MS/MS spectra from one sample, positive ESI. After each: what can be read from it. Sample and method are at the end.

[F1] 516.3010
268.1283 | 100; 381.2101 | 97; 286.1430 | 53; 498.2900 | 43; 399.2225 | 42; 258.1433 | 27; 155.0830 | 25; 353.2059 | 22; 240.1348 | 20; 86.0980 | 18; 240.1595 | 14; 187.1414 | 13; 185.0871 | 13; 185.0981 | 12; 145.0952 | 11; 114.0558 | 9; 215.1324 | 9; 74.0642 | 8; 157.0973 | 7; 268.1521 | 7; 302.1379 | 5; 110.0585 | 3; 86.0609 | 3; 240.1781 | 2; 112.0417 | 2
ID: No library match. No confident formula. Losses from the precursor: H2O to 498.2900. Low-mass fragments fit 114.0558 C5H8NO2+. Observed at 715 s.

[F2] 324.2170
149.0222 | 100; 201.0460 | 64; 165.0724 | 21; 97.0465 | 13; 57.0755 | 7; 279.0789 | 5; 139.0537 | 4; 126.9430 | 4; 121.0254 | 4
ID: Best ion formula, uncertain: C18H30NO4+. A better scan would help confirm this. Observed at 717 s.

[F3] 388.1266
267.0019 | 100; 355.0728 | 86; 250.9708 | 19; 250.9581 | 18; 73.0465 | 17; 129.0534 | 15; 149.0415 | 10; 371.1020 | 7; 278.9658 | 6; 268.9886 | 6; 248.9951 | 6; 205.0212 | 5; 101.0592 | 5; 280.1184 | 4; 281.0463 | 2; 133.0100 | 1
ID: Reads as siloxane background ion. Observed at 719 s.

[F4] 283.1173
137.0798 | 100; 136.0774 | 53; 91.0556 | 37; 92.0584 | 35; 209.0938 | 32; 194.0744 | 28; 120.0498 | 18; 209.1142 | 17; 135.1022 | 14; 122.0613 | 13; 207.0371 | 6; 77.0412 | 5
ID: Best ion formula, uncertain: C14H19O6+. Another ion of the same compound would help confirm this. Observed at 725 s.

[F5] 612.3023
497.2372 | 100; 612.3036 | 70 precursor; 279.1285 | 42; 334.1774 | 40 C17H24N3O4+; 469.2524 | 35 C21H35N5O7+•; 136.0749 | 31 C6H8N4+•; 286.1779 | 25; 221.0912 | 21 C9H11N5O2+•; 355.0737 | 19; 289.1534 | 14; 266.9937 | 14; 339.1316 | 12 C14H19N4O6+; 357.0580 | 12 C16H11N3O7+•; 86.0979 | 11; 221.0765 | 11 C7H13N2O6+; 452.2230 | 10; 476.1365 | 7; 299.1425 | 7 C22H19O+; 356.0693 | 6; 306.1791 | 6; 193.0928 | 6 C5H13N4O4+; 469.2233 | 5; 452.2020 | 5 C21H30N3O8+; 357.0894 | 5; 116.0694 | 4; 268.9874 | 4; 148.0695 | 4; 250.9720 | 4; 334.1543 | 4; 223.0769 | 4; 193.0838 | 3; 223.0840 | 2; 70.0641 | 2; 384.1416 | 2; 311.1490 | 1; 70.0702 | 1
ID: Best ion formula, uncertain: C31H42N5O8+. A better scan would help confirm this. Observed at 716 s.
Chance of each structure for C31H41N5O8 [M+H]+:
- CCC(C)C(NC(=O)CN)C(=O)NC(Cc1ccc(O)cc1)C(=O)NC(Cc1ccc(O)cc1)C(=O)N1CCCC1C(=O)O (in silico), p=5%
- CC(=O)NCCCCC(NC(=O)C(Cc1ccc(O)cc1)NC(=O)C(N)Cc1ccc(O)cc1)C(=O)N1CCCC1C(=O)O (in silico), p=4%
- NC(Cc1ccccc1)C(=O)NC(CCCCNCC(=O)O)C(=O)NC(Cc1ccc(O)cc1)C(=O)N1CCCC1C(=O)O (in silico), p=3%
- other, p=88%

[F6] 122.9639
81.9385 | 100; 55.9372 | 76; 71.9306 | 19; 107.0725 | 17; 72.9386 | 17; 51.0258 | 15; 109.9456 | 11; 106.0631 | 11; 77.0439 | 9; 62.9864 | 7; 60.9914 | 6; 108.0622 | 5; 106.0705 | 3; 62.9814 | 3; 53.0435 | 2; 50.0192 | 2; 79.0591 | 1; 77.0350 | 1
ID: Reads as inorganic or metal-containing ion. Observed at 716 s.

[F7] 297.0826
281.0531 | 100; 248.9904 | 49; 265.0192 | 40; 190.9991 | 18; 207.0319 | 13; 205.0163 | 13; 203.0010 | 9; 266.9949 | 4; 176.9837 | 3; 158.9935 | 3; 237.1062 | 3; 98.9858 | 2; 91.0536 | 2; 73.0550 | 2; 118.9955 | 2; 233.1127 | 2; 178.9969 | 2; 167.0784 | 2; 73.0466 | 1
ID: Reads as siloxane background ion. Observed at 717 s.

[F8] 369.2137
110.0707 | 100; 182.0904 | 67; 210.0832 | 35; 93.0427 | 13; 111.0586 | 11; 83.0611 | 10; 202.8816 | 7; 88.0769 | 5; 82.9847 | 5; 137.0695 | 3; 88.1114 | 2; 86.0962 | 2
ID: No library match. No confident formula. Low-mass fragments fit 110.0707 C5H8N3+, 83.0611 C4H7N2+. Commonly read as 110.0707 (histidine immonium), though other structures fit. Observed at 725 s.

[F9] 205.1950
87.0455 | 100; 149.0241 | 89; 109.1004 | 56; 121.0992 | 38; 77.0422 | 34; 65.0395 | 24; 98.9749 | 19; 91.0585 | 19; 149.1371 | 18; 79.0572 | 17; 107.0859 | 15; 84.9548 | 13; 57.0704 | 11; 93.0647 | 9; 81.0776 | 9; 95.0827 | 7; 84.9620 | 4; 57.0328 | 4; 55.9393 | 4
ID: Best ion formula, uncertain: C15H25+. Some main peaks are unassigned, so the spectrum may be mixed. Observed at 718 s.

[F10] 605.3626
605.3655 | 100 precursor; 560.3353 | 22; 477.3050 | 12; 477.2874 | 10; 588.3217 | 10; 477.3278 | 5; 380.2559 | 4; 459.3045 | 3; 304.1042 | 2 C13H14N5O4+; 266.1046 | 2 C14H12N5O+; 334.2251 | 2; 266.1219 | 2 C9H17N5NaO3+; 559.1913 | 2; 490.1635 | 1; 70.0690 | 1; 267.1624 | 1
ID: C28H50N6NaO7+; most likely C28H50N6O7 as [M+Na]+. No structure assigned. Another ion of the same compound would help confirm this. Observed at 729 s.

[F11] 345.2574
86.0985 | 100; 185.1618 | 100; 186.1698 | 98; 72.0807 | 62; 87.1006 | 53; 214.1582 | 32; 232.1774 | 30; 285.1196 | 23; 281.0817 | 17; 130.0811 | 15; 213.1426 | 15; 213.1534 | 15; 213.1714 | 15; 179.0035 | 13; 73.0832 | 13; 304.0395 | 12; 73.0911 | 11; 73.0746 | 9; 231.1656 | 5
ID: Best ion formula, uncertain: C17H34N3O4+. What was isolated is the M+1 isotope of that ion. Observed at 731 s.

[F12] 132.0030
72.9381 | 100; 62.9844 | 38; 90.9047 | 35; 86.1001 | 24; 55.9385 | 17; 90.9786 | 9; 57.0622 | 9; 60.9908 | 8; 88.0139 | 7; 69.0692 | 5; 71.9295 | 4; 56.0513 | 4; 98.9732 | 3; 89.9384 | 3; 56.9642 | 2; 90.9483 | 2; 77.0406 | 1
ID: Reads as inorganic or metal-containing ion. Observed at 719 s.

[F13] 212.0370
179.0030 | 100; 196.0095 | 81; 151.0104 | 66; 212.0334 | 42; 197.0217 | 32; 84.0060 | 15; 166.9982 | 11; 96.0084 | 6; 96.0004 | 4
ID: Composition C9H10NO3S+; not identified further. A better scan would help confirm this. Some main peaks are unassigned, so the spectrum may be mixed. Observed at 716 s.

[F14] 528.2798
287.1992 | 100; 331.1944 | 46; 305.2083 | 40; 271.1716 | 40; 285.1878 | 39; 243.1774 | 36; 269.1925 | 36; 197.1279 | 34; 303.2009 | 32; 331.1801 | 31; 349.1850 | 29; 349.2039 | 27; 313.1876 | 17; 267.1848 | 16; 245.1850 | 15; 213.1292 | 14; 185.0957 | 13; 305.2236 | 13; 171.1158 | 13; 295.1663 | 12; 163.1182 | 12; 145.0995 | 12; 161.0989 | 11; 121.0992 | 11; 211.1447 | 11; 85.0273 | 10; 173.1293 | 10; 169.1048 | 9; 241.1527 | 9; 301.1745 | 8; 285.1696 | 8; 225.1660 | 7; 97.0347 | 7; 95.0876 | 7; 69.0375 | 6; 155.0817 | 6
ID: Best ion formula, uncertain: C26H42NO10+. A better scan would help confirm this. Observed at 720 s.

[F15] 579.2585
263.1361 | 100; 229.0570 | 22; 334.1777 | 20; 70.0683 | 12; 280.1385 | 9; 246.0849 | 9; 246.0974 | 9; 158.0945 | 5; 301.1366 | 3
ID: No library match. Ranked ion formulas (unconfirmed): C21H43N2O16+, score 0.11. Observed at 721 s.

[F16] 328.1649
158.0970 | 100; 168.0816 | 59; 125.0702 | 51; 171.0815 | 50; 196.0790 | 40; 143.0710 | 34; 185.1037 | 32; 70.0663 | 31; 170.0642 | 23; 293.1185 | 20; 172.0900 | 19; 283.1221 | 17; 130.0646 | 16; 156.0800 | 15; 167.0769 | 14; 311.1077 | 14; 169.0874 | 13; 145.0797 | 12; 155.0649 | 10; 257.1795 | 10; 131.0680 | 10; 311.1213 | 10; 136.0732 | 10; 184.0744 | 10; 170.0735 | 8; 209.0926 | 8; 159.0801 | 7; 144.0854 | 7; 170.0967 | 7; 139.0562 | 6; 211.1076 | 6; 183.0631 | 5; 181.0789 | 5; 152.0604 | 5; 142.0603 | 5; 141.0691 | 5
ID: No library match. No confident formula. Low-mass fragments fit 170.0967 C12H12N+, 158.0970 C11H12N+, 143.0710 C7H11O3+, 130.0646 C9H8N+. Commonly read as 130.0646 (indole methylene), though other structures fit. Observed at 722 s.

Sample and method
Source given for the study: vinegar
Instrument: Agilent 5977B,  TripleTOF5600
This injection: material: commercial vinegar
Title: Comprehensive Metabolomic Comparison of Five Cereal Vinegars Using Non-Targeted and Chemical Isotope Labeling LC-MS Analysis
